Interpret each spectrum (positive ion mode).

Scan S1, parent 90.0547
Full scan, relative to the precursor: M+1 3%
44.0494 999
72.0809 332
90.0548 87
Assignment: Tentatively Alanine, CC(N)C(=O)O (C3H7NO2, [M+H]+). Class: Carboxylic acids and derivatives. Observed at 10.7 min. Collision energy 50.
Peak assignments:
  m/z 90.0548 precursor
  m/z 44.0494 C2H6N+ (loss of CH2O2)
Chance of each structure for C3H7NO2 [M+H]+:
  Alanine, CC(N)C(=O)O 0.51
  Sarcosine, CNCC(=O)O 0.13
  not listed 0.36

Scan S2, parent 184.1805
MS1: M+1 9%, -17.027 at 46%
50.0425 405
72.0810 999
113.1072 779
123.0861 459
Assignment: C10H22N3+; most likely C10H21N3 as [M+H]+. No structure assigned. Observed at 10.7 min. Collision energy 50.
Peak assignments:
  m/z 113.1072 C6H13N2+ (loss of C4H9N)
  m/z 72.0810 C4H10N+ (loss of C6H12N2)

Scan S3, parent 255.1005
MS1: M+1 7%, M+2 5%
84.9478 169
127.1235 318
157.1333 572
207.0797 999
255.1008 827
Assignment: Tentative composition C8H19N2O5S+. A better scan would help confirm this. Observed at 10.7 min. Collision energy 50.
Peak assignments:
  m/z 255.1008 precursor
  m/z 207.0797 C7H15N2O3S+ (loss of CH4O2)
  m/z 157.1333 C8H17N2O+ (loss of H2O4S)
  m/z 127.1235 C7H15N2+ (loss of CH4O5S)

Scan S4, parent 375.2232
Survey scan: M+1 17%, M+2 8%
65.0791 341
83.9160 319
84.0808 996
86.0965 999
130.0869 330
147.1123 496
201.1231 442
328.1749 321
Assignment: Tentatively aspartylisoleucyllysine, CCC(C)C(NC(=O)C(N)CC(=O)O)C(=O)NC(CCCCN)C(=O)O or a related isomer (C16H30N4O6, [M+H]+). Observed at 10.7 min. Collision energy 50.
Peak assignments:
  m/z 201.1231 C9H17N2O3+ (loss of C7H14N2O3)
  m/z 147.1123 C6H15N2O2+
  m/z 130.0869 C6H12NO2+
  m/z 86.0965 C5H12N+
  m/z 84.0808 C5H10N+
Chance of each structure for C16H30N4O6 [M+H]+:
  aspartylleucyllysine, CC(C)CC(NC(=O)C(N)CC(=O)O)C(=O)NC(CCCCN)C(=O)O 0.10
  aspartylisoleucyllysine, CCC(C)C(NC(=O)C(N)CC(=O)O)C(=O)NC(CCCCN)C(=O)O 0.09
  not listed 0.81

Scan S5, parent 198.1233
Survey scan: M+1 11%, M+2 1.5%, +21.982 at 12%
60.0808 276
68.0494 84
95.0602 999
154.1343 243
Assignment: [M+H]+ of C9H15N3O2, probably Hercynine, C[N+](C)(C)C(Cc1cnc[nH]1)C(=O)[O-]. Class: Carboxylic acids and derivatives. Observed at 10.7 min. Collision energy 50.
Peak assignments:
  m/z 154.1343 C8H16N3+ (loss of CO2)
  m/z 95.0602 C5H7N2+ (loss of C4H9NO2)
  m/z 68.0494 C4H6N+ (loss of C5H10N2O2)
  m/z 60.0808 C3H10N+ protonated trimethylamine
Chance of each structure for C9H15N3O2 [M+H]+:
  Hercynine, C[N+](C)(C)C(Cc1cnc[nH]1)C(=O)[O-] 0.71
  not listed 0.29

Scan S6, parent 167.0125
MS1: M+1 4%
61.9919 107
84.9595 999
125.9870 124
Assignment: Reads as inorganic or metal-containing ion. A better scan would help confirm this. Observed at 10.7 min. Collision energy 50.

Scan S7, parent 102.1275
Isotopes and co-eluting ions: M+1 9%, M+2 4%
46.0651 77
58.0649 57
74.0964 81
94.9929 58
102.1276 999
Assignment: C6H16N+; most likely C6H15N as [M+H]+. No structure assigned. Class: Organonitrogen compounds. Observed at 10.7 min. Collision energy 50.
Peak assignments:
  m/z 102.1276 precursor
  m/z 74.0964 C4H12N+ (loss of C2H4)
  m/z 58.0649 C3H8N+ (loss of C3H8)
  m/z 46.0651 C2H8N+ (loss of C4H8)
Chance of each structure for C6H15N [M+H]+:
  Triethylamine, CCN(CC)CC 0.41
  hexylamine, CCCCCCN 0.22
  methanidyl(pentan-2-yl)azanium, [CH2-][NH2+]C(C)CCC 0.07
  not listed 0.30

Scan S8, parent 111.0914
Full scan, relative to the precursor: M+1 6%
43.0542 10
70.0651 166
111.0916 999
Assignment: The ion is C6H11N2+. A better scan would help confirm this. Observed at 10.7 min. Collision energy 50.
Peak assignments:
  m/z 111.0916 precursor
  m/z 70.0651 C4H8N+ (loss of C2H3N)
  m/z 43.0542 C3H7+ (loss of C3H4N2)

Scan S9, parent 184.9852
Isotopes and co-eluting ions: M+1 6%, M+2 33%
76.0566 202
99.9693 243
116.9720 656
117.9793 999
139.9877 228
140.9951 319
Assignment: Reads as inorganic or metal-containing ion. Observed at 10.7 min. Collision energy 50.

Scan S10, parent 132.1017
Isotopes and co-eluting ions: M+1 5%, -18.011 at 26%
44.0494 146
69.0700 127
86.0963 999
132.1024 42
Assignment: [M+H]+ of C6H13NO2; probably Leucine, CC(C)CC(N)C(=O)O or a near isomer. Observed at 10.7 min. Collision energy 50.
Peak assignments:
  m/z 132.1024 precursor
  m/z 86.0963 C5H12N+ (loss of CH2O2)
  m/z 69.0700 C5H9+ (loss of CH5NO2)
  m/z 44.0494 C2H6N+ (loss of C4H8O2)
Chance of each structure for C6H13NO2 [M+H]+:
  Leucine, CC(C)CC(N)C(=O)O 0.82
  not listed 0.18

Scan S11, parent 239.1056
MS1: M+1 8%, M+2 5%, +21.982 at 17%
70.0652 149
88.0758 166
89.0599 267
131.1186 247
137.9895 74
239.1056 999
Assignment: [M+H]+ of C8H18N2O4S, probably 4-(2-Hydroxyethyl)-1-piperazineethanesulfonic acid, O=S(=O)(O)CCN1CCN(CCO)CC1. Class: Diazinanes. Observed at 10.7 min. Collision energy 50.
Peak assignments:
  m/z 239.1056 precursor
  m/z 131.1186 C6H15N2O+ (loss of C2H4O3S)
  m/z 89.0599 C4H9O2+ (loss of C4H10N2O2S)
  m/z 88.0758 C4H10NO+ (loss of C4H9NO3S)
  m/z 70.0652 C4H8N+ (loss of C4H11NO4S)
Chance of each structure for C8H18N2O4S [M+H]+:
  4-(2-Hydroxyethyl)-1-piperazineethanesulfonic acid, O=S(=O)(O)CCN1CCN(CCO)CC1 0.85
  not listed 0.15

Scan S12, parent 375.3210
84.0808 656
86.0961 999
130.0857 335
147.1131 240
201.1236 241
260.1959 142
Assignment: Tentative composition C20H43N2O4+. A better scan would help confirm this. The spectrum may be mixed. Observed at 10.7 min. Collision energy 50.
Peak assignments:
  m/z 201.1236 C9H17N2O3+ (loss of C11H26O)
  m/z 147.1131 C6H15N2O2+
  m/z 130.0857 C6H12NO2+
  m/z 86.0961 C5H12N+
  m/z 84.0808 C5H10N+

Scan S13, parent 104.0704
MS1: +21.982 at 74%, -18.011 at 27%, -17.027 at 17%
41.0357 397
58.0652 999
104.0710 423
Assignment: The ion is C4H10NO2+. A better scan would help confirm this. Observed at 10.7 min. Collision energy 50.
Peak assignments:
  m/z 104.0710 precursor
  m/z 58.0652 C3H8N+ (loss of CH2O2)
Chance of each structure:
  gamma-Butyrolactone, O=C1CCCO1 as [M+NH4]+ 0.30
  N-Ethylglycine, CCNCC(=O)O as [M+H]+ 0.05
  not listed 0.65

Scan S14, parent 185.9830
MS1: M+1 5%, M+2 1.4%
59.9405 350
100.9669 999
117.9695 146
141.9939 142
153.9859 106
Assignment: Reads as inorganic or metal-containing ion. Observed at 10.7 min. Collision energy 50.

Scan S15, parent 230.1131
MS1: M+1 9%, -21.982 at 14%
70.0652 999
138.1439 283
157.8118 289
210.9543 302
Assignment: Tentative composition C9H16N3O4+. Class: Carboxylic acids and derivatives. Observed at 10.7 min. Collision energy 50.
Peak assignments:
  m/z 70.0652 C4H8N+ (loss of C5H8N2O4)
Chance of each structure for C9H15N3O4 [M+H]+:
  Pro-Gly-Gly, O=C(O)CNC(=O)CNC(=O)C1CCCN1 0.12
  not listed 0.88

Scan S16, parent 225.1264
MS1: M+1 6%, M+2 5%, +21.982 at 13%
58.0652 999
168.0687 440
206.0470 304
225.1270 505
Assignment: C8H21N2O3S+; most likely C8H20N2O3S as [M+H]+. No structure assigned. Observed at 10.7 min. Collision energy 50.
Peak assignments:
  m/z 225.1270 precursor
  m/z 168.0687 C5H14NO3S+ (loss of C3H7N)
  m/z 58.0652 C3H8N+ (loss of C5H13NO3S)

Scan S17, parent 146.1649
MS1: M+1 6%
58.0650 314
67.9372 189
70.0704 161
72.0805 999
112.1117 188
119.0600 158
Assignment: [M+H]+ of C7H19N3; probably spermidine, NCCCCNCCCN or a near isomer. Class: Organonitrogen compounds. Observed at 10.7 min. Collision energy 50.
Peak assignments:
  m/z 72.0805 C4H10N+ (loss of C3H10N2)
  m/z 58.0650 C3H8N+ (loss of C4H12N2)
Chance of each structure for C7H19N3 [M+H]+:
  spermidine, NCCCCNCCCN 0.47
  not listed 0.53

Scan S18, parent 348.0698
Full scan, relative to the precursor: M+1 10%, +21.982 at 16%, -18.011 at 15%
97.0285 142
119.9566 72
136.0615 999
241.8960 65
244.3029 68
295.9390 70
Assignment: Tentatively adenosine 5'-monophosphate, Nc1ncnc2c1ncn2C1OC(COP(=O)(O)O)C(O)C1O (C10H14N5O7P, [M+H]+). Observed at 10.7 min. Collision energy 50.
Peak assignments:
  m/z 136.0615 C5H6N5+
  m/z 97.0285 C5H5O2+
Chance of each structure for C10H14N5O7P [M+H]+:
  adenosine 5'-monophosphate, Nc1ncnc2c1ncn2C1OC(COP(=O)(O)O)C(O)C1O 0.61
  2'-Adenylic acid, Nc1ncnc2c1ncn2C1OC(CO)C(O)C1OP(=O)(O)O 0.08
  3'-AMP, Nc1ncnc2c1ncn2C1OC(CO)C(OP(=O)(O)O)C1O 0.05
  N=c1ncn(C2OC(COP(=O)(O)O)C(O)C2O)c2nc[nH]c12 0.04
  not listed 0.22

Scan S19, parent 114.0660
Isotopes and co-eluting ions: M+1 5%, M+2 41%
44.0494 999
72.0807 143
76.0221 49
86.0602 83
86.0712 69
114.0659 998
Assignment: [M+H]+ of C4H7N3O, probably Creatinine, CN1CC(=O)NC1=N. Class: Carboxylic acids and derivatives. Observed at 10.7 min. Collision energy 50.
Peak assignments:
  m/z 114.0659 precursor
  m/z 86.0712 C3H8N3+ (loss of CO)
  m/z 44.0494 C2H6N+ (loss of C2H2N2O)
Chance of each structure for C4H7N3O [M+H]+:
  Creatinine, CN1CC(=O)NC1=N 0.87
  not listed 0.13

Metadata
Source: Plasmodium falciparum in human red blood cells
Mass spectrometer: Thermo Orbitrap Exploris 240
Dose: 41 µM
Health: infected
Material: red blood cells
Time: 12 h
Strain: PfD7-GFP
Run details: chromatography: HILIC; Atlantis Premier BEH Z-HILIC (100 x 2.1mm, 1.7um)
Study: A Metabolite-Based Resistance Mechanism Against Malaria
